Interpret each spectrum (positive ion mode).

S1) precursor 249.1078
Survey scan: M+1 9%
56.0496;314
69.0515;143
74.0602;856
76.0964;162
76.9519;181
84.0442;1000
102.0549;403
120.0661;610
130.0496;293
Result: Likely gamma-glutamylthreonine, CC(O)C(NC(=O)CCC(N)C(=O)O)C(=O)O (C9H16N2O6, [M+H]+). Likely class: Carboxylic acids and derivatives. RT 717 s. Collision energy 50.
Chance of each structure for C9H16N2O6 [M+H]+: gamma-glutamylthreonine, CC(O)C(NC(=O)CCC(N)C(=O)O)C(=O)O 0.76; other 0.24
Assigned peaks: m/z 130.0496 C5H8NO3+ from *C(=O)CCC(N)C(=O)O; m/z 120.0661 C4H10NO3+ from *NC(C(=O)O)C(C)O; m/z 102.0549 C4H8NO2+ from *CCC(N)C(=O)O; m/z 84.0442 C4H6NO+; m/z 74.0602 C3H8NO+; m/z 56.0496 C3H6N+

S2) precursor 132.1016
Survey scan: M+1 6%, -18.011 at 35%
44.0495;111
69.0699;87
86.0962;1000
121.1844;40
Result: Likely Leucine, CC(C)CC(N)C(=O)O or a close isomer (C6H13NO2, [M+H]+). RT 717 s. Collision energy 50.
Chance of each structure for C6H13NO2 [M+H]+: Leucine, CC(C)CC(N)C(=O)O 0.82; other 0.18
Assigned peaks: m/z 86.0962 C5H12N+; m/z 69.0699 C5H9+; m/z 44.0495 C2H6N+

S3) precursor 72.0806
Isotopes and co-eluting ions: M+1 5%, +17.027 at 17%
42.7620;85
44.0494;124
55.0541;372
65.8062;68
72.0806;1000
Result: Ion C4H10N+, likely [M+H]+ of C4H9N; structure open. RT 717 s. Collision energy 50.
Chance of each structure: Pyrrolidine, C1CCNC1 as [M+H]+ 0.22; 1-aminobutan-2-ol, CCC(O)CN as [M+H-H2O]+ 0.03; other 0.75
Assigned peaks: m/z 72.0806 C4H10N+ precursor; m/z 55.0541 C4H7+; m/z 44.0494 C2H6N+

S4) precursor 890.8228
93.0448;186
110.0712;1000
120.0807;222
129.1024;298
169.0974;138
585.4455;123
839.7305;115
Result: Low-mass fragments fit 169.0974 C8H13N2O2+, 129.1024 C6H13N2O+, 120.0807 C8H10N+, 110.0712 C5H8N3+, 93.0448 C5H5N2+. Often a marker: 120.0807 (phenylalanine immonium), 110.0712 (histidine immonium); isomers are possible. RT 715 s. Collision energy 50.

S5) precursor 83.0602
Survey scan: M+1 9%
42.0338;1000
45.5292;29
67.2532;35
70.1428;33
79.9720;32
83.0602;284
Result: The ion is C4H7N2+. A better scan would help confirm this. RT 717 s. Collision energy 50.
Assigned peaks: m/z 83.0602 C4H7N2+ precursor; m/z 42.0338 C2H4N+

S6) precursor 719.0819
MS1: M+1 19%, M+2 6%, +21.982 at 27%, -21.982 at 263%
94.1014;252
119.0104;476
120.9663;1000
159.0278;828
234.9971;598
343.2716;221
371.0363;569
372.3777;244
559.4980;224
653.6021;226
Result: The ion is C20H26N8NaO16P2+. Likely class: Purine nucleotides. RT 716 s. Collision energy 50.
Assigned peaks: m/z 119.0104 C5H4NaO2+

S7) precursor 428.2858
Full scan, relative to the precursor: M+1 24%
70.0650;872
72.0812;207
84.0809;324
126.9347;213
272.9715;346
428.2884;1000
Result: Low-mass fragments fit 84.0809 C5H10N+, 72.0812 C4H10N+, 70.0650 C4H8N+. Often a marker: 84.0809 (lysine or pipecolate immonium), 70.0650 (proline immonium); isomers are possible. RT 715 s. Collision energy 50.

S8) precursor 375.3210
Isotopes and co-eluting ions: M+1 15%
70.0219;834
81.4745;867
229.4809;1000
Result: Best ion formula, uncertain: C20H43N2O4+. A better scan would help confirm this. Much of the strong signal is not assigned to this ion. RT 715 s. Collision energy 50.

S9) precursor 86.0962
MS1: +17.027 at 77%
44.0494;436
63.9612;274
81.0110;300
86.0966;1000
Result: The ion is C5H12N+. May be an in-source fragment. RT 714 s. Collision energy 50.

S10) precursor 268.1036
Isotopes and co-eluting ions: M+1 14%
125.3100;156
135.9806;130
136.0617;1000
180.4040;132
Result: The ion is C10H14N5O4+. A better scan would help confirm this. RT 714 s. Collision energy 50.
Chance of each structure for C10H13N5O4 [M+H]+: 2-(hydroxymethyl)-5-(2-imino-1H-purin-9-yl)oxolane-3,4-diol, N=c1nc2c(c[nH]1)ncn2C1OC(CO)C(O)C1O 0.14; 2-(6-aminopurin-9-yl)oxane-3,4,5-triol, Nc1ncnc2c1ncn2C1OCC(O)C(O)C1O 0.05; Adenosine, Nc1ncnc2c1ncn2C1OC(CO)C(O)C1O 0.04; other 0.77
Assigned peaks: m/z 136.0617 C5H6N5+

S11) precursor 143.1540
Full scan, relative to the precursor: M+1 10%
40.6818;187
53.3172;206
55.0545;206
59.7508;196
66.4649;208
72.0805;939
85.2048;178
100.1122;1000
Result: The ion is C8H19N2+. RT 715 s. Collision energy 50.
Assigned peaks: m/z 100.1122 C6H14N+; m/z 72.0805 C4H10N+; m/z 55.0545 C4H7+

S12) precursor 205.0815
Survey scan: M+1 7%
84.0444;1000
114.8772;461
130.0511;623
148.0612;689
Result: Ion C7H13N2O5+, likely [M+H]+ of C7H12N2O5; structure open. Likely class: Carboxylic acids and derivatives. A better scan would help confirm this. RT 717 s. Collision energy 50.
Chance of each structure for C7H12N2O5 [M+H]+: glycyl-glutamate, NCC(=O)NC(CCC(=O)O)C(=O)O 0.30; Glutamylglycine, NC(CCC(=O)NCC(=O)O)C(=O)O 0.30; other 0.40
Assigned peaks: m/z 148.0612 C5H10NO4+; m/z 84.0444 C4H6NO+

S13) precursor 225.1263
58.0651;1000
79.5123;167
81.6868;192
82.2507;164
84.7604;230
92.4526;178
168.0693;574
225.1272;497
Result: The ion is C8H21N2O3S+. Likely class: Organic sulfonic acids and derivatives. RT 714 s. Collision energy 50.
Chance of each structure for C8H21N2O3S [M]+: 3-aminopropyl-dimethyl-(3-sulfopropyl)azanium, C[N+](C)(CCCN)CCCS(=O)(=O)O 0.30; other 0.70
Assigned peaks: m/z 225.1272 C8H21N2O3S+ precursor; m/z 168.0693 C5H14NO3S+; m/z 58.0651 C3H8N+

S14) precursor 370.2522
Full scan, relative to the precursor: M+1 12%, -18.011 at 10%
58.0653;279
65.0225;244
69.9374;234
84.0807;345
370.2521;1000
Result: Best ion formula, uncertain: C18H33N4O4+. What was isolated is the M+1 isotope of that ion. RT 716 s. Collision energy 50.

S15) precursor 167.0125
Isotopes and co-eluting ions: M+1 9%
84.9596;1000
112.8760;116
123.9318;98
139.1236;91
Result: Likely inorganic or metal-containing ion. RT 716 s. Collision energy 50.

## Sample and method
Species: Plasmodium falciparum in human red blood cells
MS platform: Thermo Orbitrap Exploris 240
Treatment: vehicle (DMSO)
Material: red blood cells
Health: infected
Time: 8 h
Strain: PfD7-GFP
Run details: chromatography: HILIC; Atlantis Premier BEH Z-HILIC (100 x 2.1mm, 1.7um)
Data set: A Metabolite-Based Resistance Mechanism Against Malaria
